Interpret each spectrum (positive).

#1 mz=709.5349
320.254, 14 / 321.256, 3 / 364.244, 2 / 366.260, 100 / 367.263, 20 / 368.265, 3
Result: Best ion formula, uncertain: C38H74N2NaO8+. Eluted at 529 s.
Peak formulas, by exact mass: m/z 320.254 C18H35NNaO2+

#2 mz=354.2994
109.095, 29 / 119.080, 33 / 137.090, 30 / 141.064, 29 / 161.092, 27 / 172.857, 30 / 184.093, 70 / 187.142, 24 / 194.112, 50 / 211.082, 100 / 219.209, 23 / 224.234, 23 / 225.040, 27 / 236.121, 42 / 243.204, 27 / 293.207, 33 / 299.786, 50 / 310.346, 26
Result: Best ion formula, uncertain: C21H40NO3+. Much of the strong signal is not assigned to this ion. Eluted at 573 s.

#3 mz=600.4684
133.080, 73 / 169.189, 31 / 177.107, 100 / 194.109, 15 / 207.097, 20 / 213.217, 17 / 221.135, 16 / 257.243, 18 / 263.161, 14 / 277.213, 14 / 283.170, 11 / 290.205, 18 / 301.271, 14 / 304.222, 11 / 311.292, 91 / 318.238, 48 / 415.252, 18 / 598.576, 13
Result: Best ion formula, uncertain: C30H66NO10+. Much of the strong signal is not assigned to this ion. Eluted at 618 s.

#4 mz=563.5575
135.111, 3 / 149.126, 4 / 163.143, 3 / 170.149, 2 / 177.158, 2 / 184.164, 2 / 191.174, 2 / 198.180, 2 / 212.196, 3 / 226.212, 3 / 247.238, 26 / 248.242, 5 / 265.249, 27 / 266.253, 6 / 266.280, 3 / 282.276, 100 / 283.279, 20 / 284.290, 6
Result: Ion formula C36H71N2O2+; adduct and structure open. This scan alone may not settle the call. Eluted at 687 s.
Peak formulas, by exact mass: m/z 282.276 C18H36NO+; m/z 247.238 C13H31N2O2+

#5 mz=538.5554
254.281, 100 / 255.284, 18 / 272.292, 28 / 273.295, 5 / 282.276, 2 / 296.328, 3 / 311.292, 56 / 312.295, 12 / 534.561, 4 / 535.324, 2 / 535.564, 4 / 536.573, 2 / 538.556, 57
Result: Best ion formula, uncertain: C35H72NO2+. Eluted at 726 s.

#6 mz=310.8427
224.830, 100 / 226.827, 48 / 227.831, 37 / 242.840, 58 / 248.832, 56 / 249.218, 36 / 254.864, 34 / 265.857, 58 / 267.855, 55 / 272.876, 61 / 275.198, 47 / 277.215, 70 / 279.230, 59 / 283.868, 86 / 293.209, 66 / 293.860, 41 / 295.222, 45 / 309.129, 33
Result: Reads as inorganic or metal-containing ion. Eluted at 877 s.

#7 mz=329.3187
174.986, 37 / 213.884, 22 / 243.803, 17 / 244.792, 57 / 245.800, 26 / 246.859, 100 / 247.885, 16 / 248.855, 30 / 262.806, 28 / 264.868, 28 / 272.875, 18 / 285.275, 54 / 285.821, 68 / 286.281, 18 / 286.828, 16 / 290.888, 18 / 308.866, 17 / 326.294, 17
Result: Best ion formula, uncertain: C19H41N2O2+. The call may need more than this one scan. Much of the strong signal is not assigned to this ion. Eluted at 890 s.

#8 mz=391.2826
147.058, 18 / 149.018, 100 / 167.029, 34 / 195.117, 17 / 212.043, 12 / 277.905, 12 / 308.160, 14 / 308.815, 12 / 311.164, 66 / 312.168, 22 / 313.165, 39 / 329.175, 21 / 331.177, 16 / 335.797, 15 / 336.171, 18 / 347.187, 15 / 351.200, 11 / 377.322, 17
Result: Best ion formula, uncertain: C24H39O4+. This scan alone may not settle the call. Much of the strong signal is not assigned to this ion. Eluted at 942 s.

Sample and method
Species: Aspergillus niger
MS platform: impact II
Study design: Aspergillus niger ATCC 1015 was grown in three different media (YPD, AF6 and EG:JM) to compare its metabolite profiles.
Medium: EG:JM
Strain: ATCC 1015
Dataset: Aspergillus niger ATCC 1015 in different media
MassIVE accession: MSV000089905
